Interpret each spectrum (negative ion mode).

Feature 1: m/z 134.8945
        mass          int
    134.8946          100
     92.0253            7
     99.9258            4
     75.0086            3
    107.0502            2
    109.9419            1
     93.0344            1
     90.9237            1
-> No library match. No confident formula. Eluted at 6.4 min. Collision energy 40.

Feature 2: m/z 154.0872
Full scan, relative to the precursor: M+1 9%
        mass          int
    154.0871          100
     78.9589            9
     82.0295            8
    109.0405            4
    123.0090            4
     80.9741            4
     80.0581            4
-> Best ion formula, uncertain: C8H12NO2-. Eluted at 6.3 min. Collision energy 40.

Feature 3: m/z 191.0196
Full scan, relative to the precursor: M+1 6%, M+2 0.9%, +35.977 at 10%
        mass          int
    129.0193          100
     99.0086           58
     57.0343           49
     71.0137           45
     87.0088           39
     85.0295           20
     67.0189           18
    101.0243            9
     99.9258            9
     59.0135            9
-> [M-H]- of C6H8O7; best candidate, uncertain: Citric acid, O=C(O)CC(O)(CC(=O)O)C(=O)O. (p = 0.66). Eluted at 6.5 min. Collision energy 40.
Possible structures for C6H8O7 [M-H]- (probability): Citric acid, O=C(O)CC(O)(CC(=O)O)C(=O)O, p=66%; Glucaro-1,4-lactone, O=C1OC(C(O)C(=O)O)C(O)C1O, p=5%; something else, p=29%
Peak formulas, by exact mass: 57.0343 C3H5O- (loss of C3H2O6); 59.0135 C2H3O2- (loss of C4H4O5); 67.0189 C4H3O- (loss of C2H4O6); 71.0137 C3H3O2- (loss of C3H4O5); 85.0295 C4H5O2- (loss of C2H2O5); 87.0088 C3H3O3- (loss of C3H4O4); 99.0086 C4H3O3- (loss of C2H4O4); 101.0243 C4H5O3- (loss of C2H2O4); 129.0193 C5H5O4- (loss of CH2O3)

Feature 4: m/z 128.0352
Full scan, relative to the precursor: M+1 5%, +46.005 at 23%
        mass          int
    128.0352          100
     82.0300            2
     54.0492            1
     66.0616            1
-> Composition C5H6NO3-; not identified further. Eluted at 6.8 min. Collision energy 40.

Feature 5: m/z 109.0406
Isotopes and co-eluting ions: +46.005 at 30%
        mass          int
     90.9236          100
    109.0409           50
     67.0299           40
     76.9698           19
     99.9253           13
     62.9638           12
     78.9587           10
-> Best ion formula, uncertain: C5H5N2O-. The call may need more than this one scan. Much of the strong signal is not assigned to this ion. Eluted at 6.3 min. Collision energy 40.

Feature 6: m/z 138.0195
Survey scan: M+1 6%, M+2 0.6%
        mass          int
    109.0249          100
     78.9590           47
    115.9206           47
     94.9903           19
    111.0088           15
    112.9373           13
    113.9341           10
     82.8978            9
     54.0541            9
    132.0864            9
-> Best ion formula, uncertain: C6H4NO3-. The call may need more than this one scan. Much of the strong signal is not assigned to this ion. Eluted at 6.3 min. Collision energy 40.

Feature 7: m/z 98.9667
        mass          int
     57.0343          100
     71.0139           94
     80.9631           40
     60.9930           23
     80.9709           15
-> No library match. No confident formula. The spectrum may be mixed. Eluted at 6.5 min. Collision energy 40.

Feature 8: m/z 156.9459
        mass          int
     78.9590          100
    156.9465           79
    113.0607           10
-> Composition CH3O5P2-; not identified further. This ion alone may not settle the call. The spectrum may be mixed. Eluted at 6.7 min. Collision energy 40.

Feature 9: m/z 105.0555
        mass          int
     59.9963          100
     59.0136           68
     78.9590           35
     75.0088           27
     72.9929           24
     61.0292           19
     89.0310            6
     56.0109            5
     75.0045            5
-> Composition C4H9O3-; not identified further. The spectrum may be mixed. Eluted at 6.5 min. Collision energy 40.

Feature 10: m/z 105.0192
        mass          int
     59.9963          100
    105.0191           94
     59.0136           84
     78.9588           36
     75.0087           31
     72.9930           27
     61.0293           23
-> Composition C3H5O4-; not identified further. (p = 1.00) The spectrum may be mixed. Eluted at 6.3 min. Collision energy 40.
Peak formulas, by exact mass: 59.0136 C2H3O2- (loss of CH2O2); 61.0293 C2H5O2- (loss of CO2); 72.9930 C2HO3- (loss of CH4O); 75.0087 C2H3O3- (loss of CH2O); 105.0191 precursor

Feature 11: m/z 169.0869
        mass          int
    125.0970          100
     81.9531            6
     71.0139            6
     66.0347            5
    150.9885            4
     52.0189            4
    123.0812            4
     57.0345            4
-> [M-H-H2O]- of C9H16O4; best candidate, uncertain: Azelaic acid, O=C(O)CCCCCCCC(=O)O. This ion alone may not settle the call. (p = 0.53) The spectrum may be mixed. Eluted at 6.3 min. Collision energy 40.
Peak formulas, by exact mass: 57.0345 C3H5O- (loss of C6H8O2); 71.0139 C3H3O2- (loss of C6H10O); 123.0812 C8H11O- (loss of CH2O2); 125.0970 C8H13O- (loss of CO2)

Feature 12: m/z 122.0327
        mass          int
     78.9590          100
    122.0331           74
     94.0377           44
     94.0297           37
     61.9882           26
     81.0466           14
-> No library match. No confident formula. Neutral losses: CO to 94.0377. Eluted at 6.7 min. Collision energy 40.

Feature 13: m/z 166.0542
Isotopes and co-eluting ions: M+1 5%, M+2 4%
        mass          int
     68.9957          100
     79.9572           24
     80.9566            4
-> Best ion formula, uncertain: C5H12NO3S-. This scan alone may not settle the call. Much of the strong signal is not assigned to this ion. Eluted at 6.4 min. Collision energy 40.

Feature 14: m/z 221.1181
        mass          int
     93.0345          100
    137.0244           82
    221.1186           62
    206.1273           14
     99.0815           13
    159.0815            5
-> Tentatively Hexyl salicylate, CCCCCCOC(=O)c1ccccc1O or a related isomer (C13H18O3, [M-H]-). Class: Benzene and substituted derivatives. (p = 0.51). Eluted at 6.8 min. Collision energy 40.
Possible structures for C13H18O3 [M-H]- (probability): Hexyl salicylate, CCCCCCOC(=O)c1ccccc1O, p=39%; something else, p=61%
Peak formulas, by exact mass: 93.0345 C6H5O- (loss of C7H12O2); 99.0815 C6H11O- (loss of C7H6O2); 137.0244 C7H5O3- (loss of C6H12); 159.0815 C11H11O- (loss of C2H6O2); 221.1186 precursor

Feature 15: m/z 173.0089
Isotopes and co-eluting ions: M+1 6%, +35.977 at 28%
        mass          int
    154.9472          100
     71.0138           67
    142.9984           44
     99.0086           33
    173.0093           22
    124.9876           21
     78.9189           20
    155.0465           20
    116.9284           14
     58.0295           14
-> C6H5O6-; most likely C6H6O6 as [M-H]-. No structure assigned. Eluted at 6.5 min. Collision energy 40.

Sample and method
Acquired on: Thermo Q Exactive HF-X Orbitrap
Run type: pooled QC
Method: data-dependent MS/MS, negative mode
Sample: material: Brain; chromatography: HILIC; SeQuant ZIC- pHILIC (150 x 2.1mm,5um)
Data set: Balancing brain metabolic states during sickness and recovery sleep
